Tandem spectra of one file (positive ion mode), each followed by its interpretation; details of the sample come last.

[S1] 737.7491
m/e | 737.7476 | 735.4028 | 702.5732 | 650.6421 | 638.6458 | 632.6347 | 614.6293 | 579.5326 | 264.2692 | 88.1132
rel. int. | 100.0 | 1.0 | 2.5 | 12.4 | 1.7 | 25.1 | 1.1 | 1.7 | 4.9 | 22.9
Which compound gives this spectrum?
Small ions: 88.1132 C5H14N+. Candidate ion formulas, none certain: C47H97N2O3+ (score 0.40, explains 48%). RT = 8.9 min

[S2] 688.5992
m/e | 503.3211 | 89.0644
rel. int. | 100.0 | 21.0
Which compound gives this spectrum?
The ion is C42H83KNO3+. Another ion of the same compound would help confirm this. RT = 8.9 min

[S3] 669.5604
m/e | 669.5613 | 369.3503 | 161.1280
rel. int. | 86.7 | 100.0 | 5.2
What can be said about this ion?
Likely formula C47H72O2 ([M+H]+, ion C47H73O2+). This scan alone may not settle the call. Estimated probability 0.72. RT = 9.0 min.
Peaks: 669.5613 C47H73O2+ (precursor) | 369.3503 C27H45+
Chance of each structure for C47H72O2 [M+H]+: CC(C=CC1=C(C)CCCC1(C)C)=CC=CC(C)=CC(=O)OC1CCC2(C)C(=CCC3C2CCC2(C)C(C(C)CCCC(C)C)CCC32)C1 (0.18) | CC(C=CC1=C(C)CCCC1(C)C)=CC=CC(C)=CC(=O)OC1CCC2(C)C(=CCC3C4CC(C(C)CCCC(C)C)CC4(C)CCC32)C1 (0.08) | none of these (0.74)

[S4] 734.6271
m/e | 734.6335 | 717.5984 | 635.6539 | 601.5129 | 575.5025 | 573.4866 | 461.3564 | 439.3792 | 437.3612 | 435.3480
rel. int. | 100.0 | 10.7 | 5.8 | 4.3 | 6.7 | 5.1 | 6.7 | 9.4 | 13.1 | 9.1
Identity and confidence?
The ion is C45H84NO6+. This scan alone may not settle the call. Estimated probability 0.94. RT = 9.0 min.
Peaks: 734.6335 C45H84NO6+ (precursor) | 575.5025 C37H67O4+ | 573.4866 C37H65O4+ | 439.3792 C27H51O4+ | 437.3612 C27H49O4+ | 435.3480 C27H47O4+

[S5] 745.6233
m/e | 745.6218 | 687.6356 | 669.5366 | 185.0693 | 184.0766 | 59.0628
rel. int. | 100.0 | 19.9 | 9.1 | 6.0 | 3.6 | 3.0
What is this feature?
Ion formula probably C42H86N2O6P+. RT = 9.0 min

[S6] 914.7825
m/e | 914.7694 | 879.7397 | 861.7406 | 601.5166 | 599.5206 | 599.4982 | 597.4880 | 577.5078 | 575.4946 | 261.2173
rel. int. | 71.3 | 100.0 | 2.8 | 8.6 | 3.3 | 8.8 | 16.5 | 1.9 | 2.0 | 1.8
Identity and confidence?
Ion formula probably C57H104NO7+. RT = 9.0 min.
Peaks: 879.7397 C57H99O6+ loss of H2O + NH3 | 601.5166 C39H69O4+ | 597.4880 C39H65O4+

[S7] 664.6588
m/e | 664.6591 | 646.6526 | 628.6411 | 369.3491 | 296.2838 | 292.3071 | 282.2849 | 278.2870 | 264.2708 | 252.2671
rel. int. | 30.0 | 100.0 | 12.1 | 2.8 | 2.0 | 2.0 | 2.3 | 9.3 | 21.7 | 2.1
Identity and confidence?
Likely formula C43H85NO3 ([M+H]+, ion C43H86NO3+). This scan alone may not settle the call. Estimated probability 0.90. RT = 9.0 min.
Peaks: 664.6591 C43H86NO3+ (precursor) | 646.6526 C43H84NO2+ loss of H2O | 628.6411 C43H82NO+ loss of 2 H2O

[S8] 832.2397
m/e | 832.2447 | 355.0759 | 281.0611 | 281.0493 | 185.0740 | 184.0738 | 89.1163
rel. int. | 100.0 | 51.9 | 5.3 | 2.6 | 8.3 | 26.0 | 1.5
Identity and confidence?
Reads as siloxane background ion. This scan alone may not settle the call. Estimated probability 0.93. RT = 9.1 min

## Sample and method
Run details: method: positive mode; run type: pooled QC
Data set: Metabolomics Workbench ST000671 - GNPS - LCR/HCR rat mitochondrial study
Keywords: Metabolomics Workbench, ST000671, MS analysis
MassIVE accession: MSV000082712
